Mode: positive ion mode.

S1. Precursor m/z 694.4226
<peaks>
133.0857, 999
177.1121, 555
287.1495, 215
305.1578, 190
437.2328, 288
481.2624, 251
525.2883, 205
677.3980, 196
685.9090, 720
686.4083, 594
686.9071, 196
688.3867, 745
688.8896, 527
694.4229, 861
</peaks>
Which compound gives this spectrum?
By mass alone: 133.0857 C6H13O3+. Commonly read as 133.0857 (polyethylene glycol unit), though other structures fit. Retention 243 s.

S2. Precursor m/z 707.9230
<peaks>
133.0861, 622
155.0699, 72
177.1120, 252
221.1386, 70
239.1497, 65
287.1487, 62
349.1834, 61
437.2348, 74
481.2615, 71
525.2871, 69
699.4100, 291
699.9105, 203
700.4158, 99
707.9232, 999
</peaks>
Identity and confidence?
By mass alone: 155.0699 C8H11O3+, 133.0861 C6H13O3+. Commonly read as 133.0861 (polyethylene glycol unit), though other structures fit. Retention 245 s.

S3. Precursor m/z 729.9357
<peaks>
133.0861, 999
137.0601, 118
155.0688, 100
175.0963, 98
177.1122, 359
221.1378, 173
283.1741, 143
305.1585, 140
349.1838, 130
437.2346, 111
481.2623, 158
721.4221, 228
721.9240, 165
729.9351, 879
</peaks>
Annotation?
By mass alone: 137.0601 C8H9O2+, 133.0861 C6H13O3+. Commonly read as 133.0861 (polyethylene glycol unit), though other structures fit. Retention 245 s.

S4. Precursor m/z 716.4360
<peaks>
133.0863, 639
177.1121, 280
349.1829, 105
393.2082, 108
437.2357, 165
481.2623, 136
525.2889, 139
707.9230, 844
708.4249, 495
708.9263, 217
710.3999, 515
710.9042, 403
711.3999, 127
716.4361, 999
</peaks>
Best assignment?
By mass alone: 133.0863 C6H13O3+. Commonly read as 133.0863 (polyethylene glycol unit), though other structures fit. Retention 246 s.

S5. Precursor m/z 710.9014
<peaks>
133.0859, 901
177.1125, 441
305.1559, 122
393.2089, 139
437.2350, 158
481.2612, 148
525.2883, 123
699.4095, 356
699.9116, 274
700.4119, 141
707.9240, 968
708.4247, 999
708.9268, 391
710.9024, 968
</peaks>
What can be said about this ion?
By mass alone: 133.0859 C6H13O3+. Commonly read as 133.0859 (polyethylene glycol unit), though other structures fit. Retention 246 s.

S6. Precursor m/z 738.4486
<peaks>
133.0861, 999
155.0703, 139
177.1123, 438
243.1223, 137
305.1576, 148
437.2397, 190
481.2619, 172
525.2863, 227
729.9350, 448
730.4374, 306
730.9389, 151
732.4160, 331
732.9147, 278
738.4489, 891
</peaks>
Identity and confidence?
By mass alone: 155.0703 C8H11O3+, 133.0861 C6H13O3+. Commonly read as 133.0861 (polyethylene glycol unit), though other structures fit. Retention 246 s.

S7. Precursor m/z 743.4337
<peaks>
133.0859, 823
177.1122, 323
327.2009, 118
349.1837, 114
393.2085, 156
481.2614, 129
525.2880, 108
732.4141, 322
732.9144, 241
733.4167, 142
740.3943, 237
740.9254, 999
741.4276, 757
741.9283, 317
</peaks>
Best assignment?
By mass alone: 133.0859 C6H13O3+. Commonly read as 133.0859 (polyethylene glycol unit), though other structures fit. Retention 246 s.

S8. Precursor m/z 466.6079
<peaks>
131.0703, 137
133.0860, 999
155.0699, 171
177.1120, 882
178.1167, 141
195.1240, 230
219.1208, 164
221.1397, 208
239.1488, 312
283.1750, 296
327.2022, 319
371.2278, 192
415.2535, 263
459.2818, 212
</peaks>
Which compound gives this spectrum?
By mass alone: 133.0860 C6H13O3+, 131.0703 C6H11O3+. Commonly read as 133.0860 (polyethylene glycol unit), though other structures fit. Retention 247 s.

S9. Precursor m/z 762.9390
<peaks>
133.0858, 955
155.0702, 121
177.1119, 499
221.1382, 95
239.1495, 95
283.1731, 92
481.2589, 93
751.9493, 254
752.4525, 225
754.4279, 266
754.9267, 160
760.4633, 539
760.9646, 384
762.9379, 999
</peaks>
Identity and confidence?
By mass alone: 155.0702 C8H11O3+, 133.0858 C6H13O3+. Commonly read as 133.0858 (polyethylene glycol unit), though other structures fit. Retention 247 s.

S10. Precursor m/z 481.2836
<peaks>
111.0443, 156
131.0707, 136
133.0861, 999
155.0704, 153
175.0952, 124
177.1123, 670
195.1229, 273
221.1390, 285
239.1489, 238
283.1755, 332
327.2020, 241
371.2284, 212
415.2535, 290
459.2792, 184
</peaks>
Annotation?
By mass alone: 155.0704 C8H11O3+, 133.0861 C6H13O3+, 131.0707 C6H11O3+, 111.0443 C6H7O2+. Commonly read as 133.0861 (polyethylene glycol unit), though other structures fit. Retention 248 s.

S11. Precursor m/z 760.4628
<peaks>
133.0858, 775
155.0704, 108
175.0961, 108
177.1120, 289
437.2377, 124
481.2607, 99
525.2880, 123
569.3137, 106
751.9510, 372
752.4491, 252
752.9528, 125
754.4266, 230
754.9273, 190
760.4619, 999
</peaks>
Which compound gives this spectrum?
By mass alone: 155.0704 C8H11O3+, 133.0858 C6H13O3+. Commonly read as 133.0858 (polyethylene glycol unit), though other structures fit. Retention 248 s.

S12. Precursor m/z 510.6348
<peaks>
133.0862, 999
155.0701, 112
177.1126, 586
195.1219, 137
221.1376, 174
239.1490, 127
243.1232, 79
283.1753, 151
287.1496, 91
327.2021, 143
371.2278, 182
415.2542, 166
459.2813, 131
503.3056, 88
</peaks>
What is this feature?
By mass alone: 155.0701 C8H11O3+, 133.0862 C6H13O3+. Commonly read as 133.0862 (polyethylene glycol unit), though other structures fit. Retention 249 s.

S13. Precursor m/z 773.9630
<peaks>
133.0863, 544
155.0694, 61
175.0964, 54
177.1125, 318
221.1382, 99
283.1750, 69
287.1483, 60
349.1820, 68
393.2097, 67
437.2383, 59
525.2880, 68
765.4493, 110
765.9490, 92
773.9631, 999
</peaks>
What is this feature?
By mass alone: 133.0863 C6H13O3+. Commonly read as 133.0863 (polyethylene glycol unit), though other structures fit. Retention 249 s.

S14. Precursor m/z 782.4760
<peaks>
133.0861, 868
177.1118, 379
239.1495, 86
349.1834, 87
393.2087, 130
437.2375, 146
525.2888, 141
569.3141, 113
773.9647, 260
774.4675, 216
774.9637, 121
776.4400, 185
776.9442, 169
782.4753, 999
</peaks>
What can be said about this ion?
By mass alone: 133.0861 C6H13O3+. Commonly read as 133.0861 (polyethylene glycol unit), though other structures fit. Retention 250 s.

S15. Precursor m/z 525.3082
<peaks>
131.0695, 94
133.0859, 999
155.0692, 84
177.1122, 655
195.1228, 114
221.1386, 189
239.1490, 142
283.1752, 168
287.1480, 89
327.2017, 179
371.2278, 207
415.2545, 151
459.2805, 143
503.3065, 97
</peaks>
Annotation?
Tentative formulas, best first: C28H45O9+ (86% of fragment height). By mass alone: 133.0859 C6H13O3+. Commonly read as 133.0859 (polyethylene glycol unit), though other structures fit. Retention 250 s.

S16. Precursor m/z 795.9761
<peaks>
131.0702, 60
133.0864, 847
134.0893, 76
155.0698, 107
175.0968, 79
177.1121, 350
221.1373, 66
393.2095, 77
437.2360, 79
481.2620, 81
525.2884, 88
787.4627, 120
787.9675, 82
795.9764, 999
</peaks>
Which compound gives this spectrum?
By mass alone: 133.0864 C6H13O3+, 131.0702 C6H11O3+. Commonly read as 133.0864 (polyethylene glycol unit), though other structures fit. Retention 251 s.

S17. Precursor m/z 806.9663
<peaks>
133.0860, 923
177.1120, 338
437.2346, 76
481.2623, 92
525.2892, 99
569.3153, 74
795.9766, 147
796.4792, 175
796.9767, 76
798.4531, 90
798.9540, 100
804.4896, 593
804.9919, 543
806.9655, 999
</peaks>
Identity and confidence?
By mass alone: 133.0860 C6H13O3+. Commonly read as 133.0860 (polyethylene glycol unit), though other structures fit. Retention 251 s.

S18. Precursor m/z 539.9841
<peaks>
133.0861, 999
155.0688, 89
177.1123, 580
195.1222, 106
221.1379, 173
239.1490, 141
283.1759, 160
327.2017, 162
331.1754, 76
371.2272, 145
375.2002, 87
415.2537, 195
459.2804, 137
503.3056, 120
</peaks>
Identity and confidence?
By mass alone: 133.0861 C6H13O3+. Commonly read as 133.0861 (polyethylene glycol unit), though other structures fit. Retention 251 s.

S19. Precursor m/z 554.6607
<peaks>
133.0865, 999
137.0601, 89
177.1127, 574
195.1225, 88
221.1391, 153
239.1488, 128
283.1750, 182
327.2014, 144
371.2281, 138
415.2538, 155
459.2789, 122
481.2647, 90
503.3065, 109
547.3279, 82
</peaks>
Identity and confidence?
By mass alone: 137.0601 C8H9O2+. Retention 252 s.

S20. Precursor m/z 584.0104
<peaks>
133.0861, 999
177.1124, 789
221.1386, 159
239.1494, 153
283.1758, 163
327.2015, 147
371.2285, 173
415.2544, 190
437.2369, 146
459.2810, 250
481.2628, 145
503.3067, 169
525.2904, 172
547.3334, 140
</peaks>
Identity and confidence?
By mass alone: 133.0861 C6H13O3+. Commonly read as 133.0861 (polyethylene glycol unit), though other structures fit. Retention 253 s.

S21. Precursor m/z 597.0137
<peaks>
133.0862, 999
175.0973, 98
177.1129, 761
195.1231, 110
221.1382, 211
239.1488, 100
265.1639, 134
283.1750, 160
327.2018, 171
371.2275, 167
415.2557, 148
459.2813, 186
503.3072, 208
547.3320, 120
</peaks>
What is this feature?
By mass alone: 133.0862 C6H13O3+. Commonly read as 133.0862 (polyethylene glycol unit), though other structures fit. Retention 255 s.

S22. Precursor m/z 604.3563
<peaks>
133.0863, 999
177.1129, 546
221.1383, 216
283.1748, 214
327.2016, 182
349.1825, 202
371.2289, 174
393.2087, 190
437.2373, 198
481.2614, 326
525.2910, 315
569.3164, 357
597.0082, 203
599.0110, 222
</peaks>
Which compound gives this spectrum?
Mass differences fit H2O + NH3 to 569.3164. By mass alone: 133.0863 C6H13O3+. Commonly read as 133.0863 (polyethylene glycol unit), though other structures fit. Retention 255 s.

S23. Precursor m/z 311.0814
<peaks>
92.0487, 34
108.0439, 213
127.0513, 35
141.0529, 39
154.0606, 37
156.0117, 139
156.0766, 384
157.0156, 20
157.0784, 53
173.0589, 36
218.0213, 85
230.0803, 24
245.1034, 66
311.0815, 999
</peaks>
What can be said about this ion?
Likely Sulfadimethoxine, COc1cc(NS(=O)(=O)c2ccc(N)cc2)nc(OC)n1 (C12H14N4O4S, [M+H]+). Estimated probability 0.78. Retention 256 s.
Structure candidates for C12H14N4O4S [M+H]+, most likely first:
- Sulfadimethoxine, COc1cc(NS(=O)(=O)c2ccc(N)cc2)nc(OC)n1, p=0.78
- sulphamoprine, COc1cc(OC)nc(NS(=O)(=O)c2ccc(N)cc2)n1, p=0.09
- Sulfadoxine, COc1ncnc(NS(=O)(=O)c2ccc(N)cc2)c1OC, p=0.05
- none of these, p=0.08
Peak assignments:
- 92.0487: C6H6N+ (piece *c1ccc(N)cc1)
- 108.0439: C6H6NO+
- 141.0529: C5H7N3O2+•
- 154.0606: C6H8N3O2+ (piece *Nc1cc(OC)nc(OC)n1)
- 156.0117: C6H6NO2S+ (piece *S(=O)(=O)c1ccc(N)cc1)
- 156.0766: C6H10N3O2+ (piece *Nc1cc(OC)nc(OC)n1)
- 218.0213: C6H8N3O4S+ (piece *S(=O)(=O)Nc1cc(OC)nc(OC)n1)
- 245.1034: C12H13N4O2+ (H2O2S lost)
- 311.0815: C12H15N4O4S+ (precursor)

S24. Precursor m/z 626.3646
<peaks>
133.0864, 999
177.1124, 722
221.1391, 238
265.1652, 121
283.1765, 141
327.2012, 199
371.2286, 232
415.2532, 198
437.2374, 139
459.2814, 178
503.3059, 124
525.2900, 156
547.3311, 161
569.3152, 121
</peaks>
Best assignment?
By mass alone: 133.0864 C6H13O3+. Commonly read as 133.0864 (polyethylene glycol unit), though other structures fit. Retention 257 s.

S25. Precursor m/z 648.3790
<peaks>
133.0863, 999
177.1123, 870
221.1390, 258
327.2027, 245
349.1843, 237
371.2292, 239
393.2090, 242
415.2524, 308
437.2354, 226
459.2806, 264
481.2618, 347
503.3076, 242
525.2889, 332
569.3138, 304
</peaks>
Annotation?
By mass alone: 133.0863 C6H13O3+. Commonly read as 133.0863 (polyethylene glycol unit), though other structures fit. Retention 259 s.

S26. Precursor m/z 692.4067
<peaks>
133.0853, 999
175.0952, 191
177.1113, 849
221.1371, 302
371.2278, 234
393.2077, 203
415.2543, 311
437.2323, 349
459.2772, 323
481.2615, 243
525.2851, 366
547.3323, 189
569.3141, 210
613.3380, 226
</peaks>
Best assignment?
Unknown. Retention 261 s.

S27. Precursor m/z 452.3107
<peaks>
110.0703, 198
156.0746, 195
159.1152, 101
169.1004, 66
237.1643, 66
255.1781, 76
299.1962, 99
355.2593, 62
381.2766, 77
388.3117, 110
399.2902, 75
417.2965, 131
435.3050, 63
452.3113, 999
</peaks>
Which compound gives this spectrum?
Ion C24H42N3O5+, likely [M+H]+ of C24H41N3O5; structure open. A better scan would help confirm this. Estimated probability 0.87. Retention 270 s.
Structure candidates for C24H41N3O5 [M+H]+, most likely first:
- O=C(O)CCCCCCCCCCCCCCCCC(=O)NC(Cc1cnc[nH]1)C(=O)O (in silico), p=0.10
- O=C(CCCCCCCC1OC1CCCCCCCCO)NC(Cc1cnc[nH]1)C(=O)O (in silico), p=0.03
- none of these, p=0.87
Peak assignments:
- 110.0703: C5H8N3+
- 169.1004: C13H13+
- 237.1643: C18H21+
- 299.1962: C15H27N2O4+
- 355.2593: C19H35N2O4+ (C5H7NO lost)
- 381.2766: C24H35N3O+•
- 417.2965: C24H39N3O3+•
- 452.3113: C24H42N3O5+ (precursor)

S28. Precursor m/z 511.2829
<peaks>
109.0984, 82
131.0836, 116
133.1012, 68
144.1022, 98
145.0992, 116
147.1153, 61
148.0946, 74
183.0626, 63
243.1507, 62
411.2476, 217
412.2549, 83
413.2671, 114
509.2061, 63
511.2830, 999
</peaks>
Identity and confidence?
Ion formula probably C26H43N2O6S+. A better scan would help confirm this. Retention 272 s.

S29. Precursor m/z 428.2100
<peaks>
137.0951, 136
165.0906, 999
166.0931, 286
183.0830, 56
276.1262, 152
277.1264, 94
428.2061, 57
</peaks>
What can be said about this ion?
Ion C21H34NO6S+, likely [M+H]+ of C21H33NO6S; structure open. Estimated probability 0.79. Retention 273 s.
Structure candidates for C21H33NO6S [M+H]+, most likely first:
- Cc1c(C)c2c(c(C)c1O)CCC(C)(CCCC(C)C(=O)NCCS(=O)(=O)O)O2 (in silico), p=0.18
- none of these, p=0.82
Peak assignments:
- 137.0951: C9H13O+
- 165.0906: C10H13O2+
- 183.0830: C10H15OS+
- 276.1262: C12H22NO4S+
- 277.1264: C16H21O2S+
- 428.2061: C21H34NO6S+ (precursor)

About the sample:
Species: Homo sapiens
Mass spectrometer: maXis
Study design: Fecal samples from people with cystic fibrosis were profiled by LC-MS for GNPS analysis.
Clinical group: cystic fibrosis
Material: feces
Study: CF Fecal study
MassIVE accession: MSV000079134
